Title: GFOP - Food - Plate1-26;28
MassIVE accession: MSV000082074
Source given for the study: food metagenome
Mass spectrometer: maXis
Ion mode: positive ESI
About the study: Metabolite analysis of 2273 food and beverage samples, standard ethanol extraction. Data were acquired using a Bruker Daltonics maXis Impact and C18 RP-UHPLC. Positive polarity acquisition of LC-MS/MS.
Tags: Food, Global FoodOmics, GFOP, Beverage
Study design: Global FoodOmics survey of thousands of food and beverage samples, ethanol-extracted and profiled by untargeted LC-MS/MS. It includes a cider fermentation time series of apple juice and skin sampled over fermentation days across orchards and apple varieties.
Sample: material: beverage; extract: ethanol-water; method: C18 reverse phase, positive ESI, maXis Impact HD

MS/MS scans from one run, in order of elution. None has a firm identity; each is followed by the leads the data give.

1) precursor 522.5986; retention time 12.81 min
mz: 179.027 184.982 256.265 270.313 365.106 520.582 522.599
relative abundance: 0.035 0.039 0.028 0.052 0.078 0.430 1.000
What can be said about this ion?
Ion formula C36H76N+; adduct and structure open.

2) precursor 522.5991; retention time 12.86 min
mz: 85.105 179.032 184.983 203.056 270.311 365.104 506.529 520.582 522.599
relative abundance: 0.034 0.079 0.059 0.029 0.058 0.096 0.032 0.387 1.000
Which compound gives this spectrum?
Best ion formula, uncertain: C36H76N+. This scan alone may not settle the call.

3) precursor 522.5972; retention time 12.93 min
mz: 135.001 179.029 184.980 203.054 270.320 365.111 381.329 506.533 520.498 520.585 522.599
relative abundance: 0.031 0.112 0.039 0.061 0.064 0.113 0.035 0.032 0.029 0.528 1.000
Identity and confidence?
Best ion formula, uncertain: C36H76N+.

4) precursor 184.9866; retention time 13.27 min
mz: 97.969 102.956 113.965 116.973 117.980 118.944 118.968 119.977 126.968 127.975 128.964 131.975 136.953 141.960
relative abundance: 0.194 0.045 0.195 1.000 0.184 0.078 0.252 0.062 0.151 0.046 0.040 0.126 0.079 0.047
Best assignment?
Likely inorganic or metal-containing ion.
